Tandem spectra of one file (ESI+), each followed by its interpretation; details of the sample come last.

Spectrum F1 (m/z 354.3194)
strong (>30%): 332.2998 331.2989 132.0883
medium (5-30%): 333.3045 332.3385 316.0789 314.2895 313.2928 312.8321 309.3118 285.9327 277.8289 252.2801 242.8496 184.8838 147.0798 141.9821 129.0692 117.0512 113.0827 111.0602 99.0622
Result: Unassigned. It comes off at 8.6 min.

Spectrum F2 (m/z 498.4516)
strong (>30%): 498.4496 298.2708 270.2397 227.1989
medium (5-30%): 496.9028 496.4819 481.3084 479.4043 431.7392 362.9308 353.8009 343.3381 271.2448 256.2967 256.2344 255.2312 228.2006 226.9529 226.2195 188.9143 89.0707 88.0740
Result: Best ion formula, uncertain: C30H60NO4+. Much of the strong signal is not assigned to this ion. It comes off at 8.6 min.

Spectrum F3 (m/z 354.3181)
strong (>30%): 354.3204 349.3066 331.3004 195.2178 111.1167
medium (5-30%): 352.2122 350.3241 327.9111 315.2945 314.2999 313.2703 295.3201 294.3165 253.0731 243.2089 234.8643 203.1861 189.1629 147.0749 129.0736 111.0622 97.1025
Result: Fragments with one fitting formula: 147.0749 C5H11N2O3+, 111.1167 C8H15+, 97.1025 C7H13+. It comes off at 8.6 min.

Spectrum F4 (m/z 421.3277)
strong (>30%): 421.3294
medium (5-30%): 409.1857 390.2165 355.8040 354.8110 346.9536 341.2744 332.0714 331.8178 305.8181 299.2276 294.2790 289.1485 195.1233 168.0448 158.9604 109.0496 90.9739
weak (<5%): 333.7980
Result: Best ion formula, uncertain: C24H46NaO4+. This ion alone may not settle the call. Much of the strong signal is not assigned to this ion. It comes off at 8.6 min.

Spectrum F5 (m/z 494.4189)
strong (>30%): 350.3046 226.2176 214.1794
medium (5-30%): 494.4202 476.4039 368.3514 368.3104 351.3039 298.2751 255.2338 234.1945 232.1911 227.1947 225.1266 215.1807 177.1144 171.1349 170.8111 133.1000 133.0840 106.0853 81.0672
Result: Fragments with one fitting formula: 106.0853 C4H12NO2+. It comes off at 8.7 min.

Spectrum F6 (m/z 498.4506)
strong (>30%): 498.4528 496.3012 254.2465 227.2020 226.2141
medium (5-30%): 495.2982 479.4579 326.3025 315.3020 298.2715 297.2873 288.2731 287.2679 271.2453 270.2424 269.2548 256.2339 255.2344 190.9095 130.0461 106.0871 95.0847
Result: Best ion formula, uncertain: C30H60NO4+. This scan alone may not settle the call. It comes off at 8.7 min.

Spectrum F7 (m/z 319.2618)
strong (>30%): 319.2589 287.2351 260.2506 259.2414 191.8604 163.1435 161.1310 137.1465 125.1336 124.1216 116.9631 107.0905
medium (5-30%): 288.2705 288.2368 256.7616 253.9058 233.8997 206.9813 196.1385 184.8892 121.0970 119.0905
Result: Precursor loses CH4O to 287.2351, C2H4O2 to 259.2414. Fragments with one fitting formula: 125.1336 C9H17+. It comes off at 8.8 min.

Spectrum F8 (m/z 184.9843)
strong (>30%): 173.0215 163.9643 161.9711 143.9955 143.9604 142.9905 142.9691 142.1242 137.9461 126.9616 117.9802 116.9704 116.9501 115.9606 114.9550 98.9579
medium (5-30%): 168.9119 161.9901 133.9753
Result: Likely inorganic or metal-containing ion. This scan alone may not settle the call. It comes off at 8.9 min.

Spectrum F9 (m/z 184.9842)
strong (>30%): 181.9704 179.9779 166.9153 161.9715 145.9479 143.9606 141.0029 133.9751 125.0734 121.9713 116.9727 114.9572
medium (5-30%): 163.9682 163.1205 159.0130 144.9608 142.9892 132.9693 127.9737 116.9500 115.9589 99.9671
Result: Likely inorganic or metal-containing ion. This scan alone may not settle the call. It comes off at 9.0 min.

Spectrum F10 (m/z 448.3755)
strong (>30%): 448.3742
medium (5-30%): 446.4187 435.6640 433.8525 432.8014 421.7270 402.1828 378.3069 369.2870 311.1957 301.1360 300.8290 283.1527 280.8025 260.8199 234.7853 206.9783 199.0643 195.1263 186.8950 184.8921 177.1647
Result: The ion is C26H51NNaO3+. This ion alone may not settle the call. It comes off at 9.0 min.

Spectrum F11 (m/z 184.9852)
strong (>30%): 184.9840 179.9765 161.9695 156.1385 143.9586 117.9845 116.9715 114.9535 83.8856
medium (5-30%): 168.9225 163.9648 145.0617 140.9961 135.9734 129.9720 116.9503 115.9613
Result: Likely inorganic or metal-containing ion. This scan alone may not settle the call. It comes off at 9.1 min.

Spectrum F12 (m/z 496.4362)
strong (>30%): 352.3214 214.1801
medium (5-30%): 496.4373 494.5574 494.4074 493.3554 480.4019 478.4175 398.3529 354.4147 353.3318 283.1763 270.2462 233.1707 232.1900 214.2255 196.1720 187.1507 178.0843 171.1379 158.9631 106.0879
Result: Best ion formula, uncertain: C30H58NO4+. It comes off at 9.1 min.
Peaks:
- 171.1379 = C10H19O2+
- 214.1801 = C12H24NO2+
- 232.1900 = C12H26NO3+
- 352.3214 = C22H42NO2+
- 480.4019 = C29H54NO4+
- 496.4373 = C30H58NO4+ precursor
Structure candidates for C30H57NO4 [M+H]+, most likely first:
- CCCCCCCCC=CCCCCCCCC(=O)OC(CNC(=O)CCCCCCC)COC (0.14)
- something else (0.86)

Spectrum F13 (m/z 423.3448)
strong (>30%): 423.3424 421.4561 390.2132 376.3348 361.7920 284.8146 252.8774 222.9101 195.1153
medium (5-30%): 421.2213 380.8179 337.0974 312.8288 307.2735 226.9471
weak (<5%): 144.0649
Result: Best ion formula, uncertain: C24H48NaO4+. This ion alone may not settle the call. Much of the strong signal is not assigned to this ion. It comes off at 9.1 min.

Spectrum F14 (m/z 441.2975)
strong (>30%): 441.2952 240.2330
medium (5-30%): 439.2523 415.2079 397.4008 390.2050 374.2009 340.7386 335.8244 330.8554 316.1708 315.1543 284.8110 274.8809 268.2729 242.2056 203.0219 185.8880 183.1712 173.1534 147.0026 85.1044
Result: The ion is C26H42NaO4+. This ion alone may not settle the call. Much of the strong signal is not assigned to this ion. It comes off at 9.1 min.

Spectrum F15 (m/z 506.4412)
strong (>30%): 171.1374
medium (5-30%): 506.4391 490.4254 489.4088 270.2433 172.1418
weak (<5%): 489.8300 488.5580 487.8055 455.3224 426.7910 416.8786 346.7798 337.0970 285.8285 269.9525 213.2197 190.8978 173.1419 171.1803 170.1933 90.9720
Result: Best ion formula, uncertain: C28H60NO6+. It comes off at 9.1 min.
Peaks:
- 171.1374 = C10H19O2+
- 213.2197 = C14H29O+
- 270.2433 = C16H32NO2+
- 506.4391 = C28H60NO6+ precursor

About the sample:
Source given for the study: Homo sapiens
Instrument: maXis
Material: personal beauty product
Method: UPLC-Q-TOF maXis positive mode
Dataset: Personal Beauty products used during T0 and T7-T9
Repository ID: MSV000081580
